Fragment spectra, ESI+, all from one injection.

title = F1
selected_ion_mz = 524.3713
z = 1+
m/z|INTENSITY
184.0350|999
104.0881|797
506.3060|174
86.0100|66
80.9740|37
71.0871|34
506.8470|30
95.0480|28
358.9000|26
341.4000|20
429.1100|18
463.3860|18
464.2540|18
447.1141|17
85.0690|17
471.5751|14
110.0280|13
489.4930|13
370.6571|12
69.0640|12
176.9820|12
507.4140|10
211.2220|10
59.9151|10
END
Best ion formula, uncertain: C26H55NO7P+. It comes off at 41.0 min.

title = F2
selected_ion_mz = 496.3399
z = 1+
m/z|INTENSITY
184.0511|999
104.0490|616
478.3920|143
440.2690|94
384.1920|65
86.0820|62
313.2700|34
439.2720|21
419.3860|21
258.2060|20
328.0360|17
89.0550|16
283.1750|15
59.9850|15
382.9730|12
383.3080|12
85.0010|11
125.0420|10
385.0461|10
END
Best ion formula, uncertain: C24H51NO7P+. It comes off at 41.0 min.
Peak formulas, by exact mass: 104.0490 = C7H6N+

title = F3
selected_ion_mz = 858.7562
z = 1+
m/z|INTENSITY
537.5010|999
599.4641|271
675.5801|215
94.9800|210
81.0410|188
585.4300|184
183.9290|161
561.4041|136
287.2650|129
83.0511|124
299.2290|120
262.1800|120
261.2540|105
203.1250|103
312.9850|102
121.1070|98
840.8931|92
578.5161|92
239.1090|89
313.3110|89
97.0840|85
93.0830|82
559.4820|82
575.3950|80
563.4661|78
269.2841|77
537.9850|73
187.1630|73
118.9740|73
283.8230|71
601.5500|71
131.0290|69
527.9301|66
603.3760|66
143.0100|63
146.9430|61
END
Best ion formula, uncertain: C54H100NO6+. It comes off at 41.0 min.

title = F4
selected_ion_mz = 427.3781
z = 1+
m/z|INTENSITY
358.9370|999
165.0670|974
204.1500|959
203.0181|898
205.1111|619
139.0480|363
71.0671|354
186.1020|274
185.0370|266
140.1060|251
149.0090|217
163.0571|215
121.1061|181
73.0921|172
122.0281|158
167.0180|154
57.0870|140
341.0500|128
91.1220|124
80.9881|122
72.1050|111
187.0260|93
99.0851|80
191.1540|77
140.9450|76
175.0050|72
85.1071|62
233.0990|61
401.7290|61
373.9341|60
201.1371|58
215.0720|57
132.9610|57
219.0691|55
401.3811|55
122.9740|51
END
Composition C26H51O4+; not identified further. A better scan would help confirm this. Much of the strong signal is not assigned to this ion. It comes off at 41.0 min.

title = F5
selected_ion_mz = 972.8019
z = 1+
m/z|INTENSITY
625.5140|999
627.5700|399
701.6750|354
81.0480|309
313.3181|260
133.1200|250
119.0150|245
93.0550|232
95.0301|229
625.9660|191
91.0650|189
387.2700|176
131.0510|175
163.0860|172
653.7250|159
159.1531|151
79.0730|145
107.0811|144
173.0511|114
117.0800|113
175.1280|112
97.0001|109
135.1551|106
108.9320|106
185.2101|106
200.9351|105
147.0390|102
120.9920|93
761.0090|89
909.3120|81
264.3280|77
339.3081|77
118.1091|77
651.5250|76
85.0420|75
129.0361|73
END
Composition C63H106NO6+; not identified further. Much of the strong signal is not assigned to this ion. It comes off at 41.0 min.

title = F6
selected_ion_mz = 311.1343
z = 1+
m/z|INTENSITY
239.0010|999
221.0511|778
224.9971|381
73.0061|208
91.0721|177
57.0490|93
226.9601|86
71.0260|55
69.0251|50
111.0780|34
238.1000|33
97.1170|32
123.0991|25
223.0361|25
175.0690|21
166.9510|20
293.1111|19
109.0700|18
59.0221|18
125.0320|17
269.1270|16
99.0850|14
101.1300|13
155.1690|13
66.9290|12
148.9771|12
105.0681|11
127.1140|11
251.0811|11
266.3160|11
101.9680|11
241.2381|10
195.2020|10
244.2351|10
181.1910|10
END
Reads as siloxane background ion. A better scan would help confirm this. It comes off at 41.0 min.

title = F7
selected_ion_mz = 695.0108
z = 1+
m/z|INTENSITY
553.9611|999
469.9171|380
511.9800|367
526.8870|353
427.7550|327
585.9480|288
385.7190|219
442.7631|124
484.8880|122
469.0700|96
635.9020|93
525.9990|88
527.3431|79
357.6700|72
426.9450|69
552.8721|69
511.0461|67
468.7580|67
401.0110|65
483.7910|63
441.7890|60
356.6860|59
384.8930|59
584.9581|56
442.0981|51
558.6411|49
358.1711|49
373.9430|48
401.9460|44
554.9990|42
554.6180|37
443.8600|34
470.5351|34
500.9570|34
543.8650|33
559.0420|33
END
Reads as inorganic or metal-containing ion. It comes off at 41.0 min.

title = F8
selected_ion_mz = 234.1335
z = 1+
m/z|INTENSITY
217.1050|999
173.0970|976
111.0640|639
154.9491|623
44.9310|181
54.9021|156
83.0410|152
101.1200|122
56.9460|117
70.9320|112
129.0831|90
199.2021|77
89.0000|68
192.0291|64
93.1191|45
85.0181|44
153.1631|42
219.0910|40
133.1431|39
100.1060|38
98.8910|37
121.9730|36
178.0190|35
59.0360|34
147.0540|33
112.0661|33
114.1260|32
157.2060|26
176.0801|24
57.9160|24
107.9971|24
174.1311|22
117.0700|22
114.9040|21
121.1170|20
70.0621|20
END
Best ion formula, uncertain: C10H20NO5+. It comes off at 41.0 min.

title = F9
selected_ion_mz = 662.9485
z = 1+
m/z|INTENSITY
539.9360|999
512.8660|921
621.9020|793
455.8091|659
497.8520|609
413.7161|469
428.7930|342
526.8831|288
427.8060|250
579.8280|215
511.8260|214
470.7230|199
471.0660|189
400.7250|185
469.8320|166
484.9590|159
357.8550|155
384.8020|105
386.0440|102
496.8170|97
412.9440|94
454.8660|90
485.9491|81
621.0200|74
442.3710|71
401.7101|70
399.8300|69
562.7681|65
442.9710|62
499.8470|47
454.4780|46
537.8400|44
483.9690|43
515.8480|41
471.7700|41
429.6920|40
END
Reads as inorganic or metal-containing ion. It comes off at 41.0 min.

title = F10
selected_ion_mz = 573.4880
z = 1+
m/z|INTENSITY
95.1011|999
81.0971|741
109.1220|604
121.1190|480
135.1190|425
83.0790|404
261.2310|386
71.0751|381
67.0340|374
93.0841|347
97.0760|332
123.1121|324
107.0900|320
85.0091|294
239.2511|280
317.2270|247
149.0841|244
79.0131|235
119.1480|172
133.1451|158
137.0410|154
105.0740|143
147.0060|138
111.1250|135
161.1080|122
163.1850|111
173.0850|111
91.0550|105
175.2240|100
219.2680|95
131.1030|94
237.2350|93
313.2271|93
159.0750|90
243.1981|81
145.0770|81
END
Best ion formula, uncertain: C37H65O4+. It comes off at 41.0 min.

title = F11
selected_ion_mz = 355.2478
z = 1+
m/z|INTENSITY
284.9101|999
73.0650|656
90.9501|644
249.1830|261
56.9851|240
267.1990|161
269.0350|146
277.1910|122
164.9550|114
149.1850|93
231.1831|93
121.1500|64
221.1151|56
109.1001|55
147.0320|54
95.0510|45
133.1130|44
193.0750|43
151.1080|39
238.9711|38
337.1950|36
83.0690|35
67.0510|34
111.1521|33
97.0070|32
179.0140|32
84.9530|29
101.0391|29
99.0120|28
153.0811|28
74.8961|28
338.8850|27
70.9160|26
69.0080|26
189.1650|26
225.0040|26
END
Best ion formula, uncertain: C20H35O5+. Another ion of the same compound would help confirm this. Much of the strong signal is not assigned to this ion. It comes off at 41.0 min.

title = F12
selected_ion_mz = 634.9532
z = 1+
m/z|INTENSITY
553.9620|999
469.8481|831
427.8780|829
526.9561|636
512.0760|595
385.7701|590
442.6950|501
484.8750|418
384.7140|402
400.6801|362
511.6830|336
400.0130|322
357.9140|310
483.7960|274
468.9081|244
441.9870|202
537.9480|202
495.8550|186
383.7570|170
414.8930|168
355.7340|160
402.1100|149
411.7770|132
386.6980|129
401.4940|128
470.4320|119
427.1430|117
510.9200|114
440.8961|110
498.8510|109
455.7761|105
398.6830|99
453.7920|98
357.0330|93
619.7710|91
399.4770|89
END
Reads as inorganic or metal-containing ion. It comes off at 41.0 min.

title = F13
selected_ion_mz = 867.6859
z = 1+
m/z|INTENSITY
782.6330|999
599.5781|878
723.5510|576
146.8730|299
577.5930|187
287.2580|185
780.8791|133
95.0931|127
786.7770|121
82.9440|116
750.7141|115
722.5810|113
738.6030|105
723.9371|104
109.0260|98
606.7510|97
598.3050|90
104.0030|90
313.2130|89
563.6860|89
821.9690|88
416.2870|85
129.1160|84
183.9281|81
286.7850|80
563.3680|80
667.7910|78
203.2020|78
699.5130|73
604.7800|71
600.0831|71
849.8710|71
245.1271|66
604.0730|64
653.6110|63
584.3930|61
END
Best ion formula, uncertain: C53H96KO6+. Another ion of the same compound would help confirm this. It comes off at 41.0 min.

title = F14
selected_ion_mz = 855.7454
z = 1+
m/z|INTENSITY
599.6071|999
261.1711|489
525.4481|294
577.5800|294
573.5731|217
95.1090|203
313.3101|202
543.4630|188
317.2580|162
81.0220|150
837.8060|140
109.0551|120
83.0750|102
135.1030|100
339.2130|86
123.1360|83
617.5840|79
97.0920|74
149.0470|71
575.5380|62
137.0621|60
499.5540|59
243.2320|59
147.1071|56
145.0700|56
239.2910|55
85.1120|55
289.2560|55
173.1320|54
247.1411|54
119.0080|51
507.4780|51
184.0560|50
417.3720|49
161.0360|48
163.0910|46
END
Best ion formula, uncertain: C55H99O6+. A better scan would help confirm this. It comes off at 41.0 min.

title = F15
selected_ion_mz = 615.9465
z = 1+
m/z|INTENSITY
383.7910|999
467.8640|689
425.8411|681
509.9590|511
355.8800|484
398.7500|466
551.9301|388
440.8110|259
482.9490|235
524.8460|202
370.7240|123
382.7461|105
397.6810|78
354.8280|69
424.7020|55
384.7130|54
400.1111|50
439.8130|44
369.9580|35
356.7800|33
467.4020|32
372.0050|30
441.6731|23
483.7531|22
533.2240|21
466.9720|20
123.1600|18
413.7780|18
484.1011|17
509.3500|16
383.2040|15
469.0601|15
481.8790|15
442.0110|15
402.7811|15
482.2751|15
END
Reads as inorganic or metal-containing ion. It comes off at 41.0 min.

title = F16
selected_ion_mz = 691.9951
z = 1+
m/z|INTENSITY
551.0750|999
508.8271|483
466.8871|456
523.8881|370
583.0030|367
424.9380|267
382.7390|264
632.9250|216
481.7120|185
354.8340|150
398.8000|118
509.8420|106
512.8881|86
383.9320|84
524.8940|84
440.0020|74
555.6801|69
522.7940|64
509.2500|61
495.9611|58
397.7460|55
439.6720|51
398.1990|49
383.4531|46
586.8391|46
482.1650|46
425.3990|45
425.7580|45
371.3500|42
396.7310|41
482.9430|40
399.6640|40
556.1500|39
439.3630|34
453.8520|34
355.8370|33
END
Reads as inorganic or metal-containing ion. It comes off at 41.0 min.

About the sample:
Organism: Homo sapiens
MS platform: Orbitrap Eclipse
Study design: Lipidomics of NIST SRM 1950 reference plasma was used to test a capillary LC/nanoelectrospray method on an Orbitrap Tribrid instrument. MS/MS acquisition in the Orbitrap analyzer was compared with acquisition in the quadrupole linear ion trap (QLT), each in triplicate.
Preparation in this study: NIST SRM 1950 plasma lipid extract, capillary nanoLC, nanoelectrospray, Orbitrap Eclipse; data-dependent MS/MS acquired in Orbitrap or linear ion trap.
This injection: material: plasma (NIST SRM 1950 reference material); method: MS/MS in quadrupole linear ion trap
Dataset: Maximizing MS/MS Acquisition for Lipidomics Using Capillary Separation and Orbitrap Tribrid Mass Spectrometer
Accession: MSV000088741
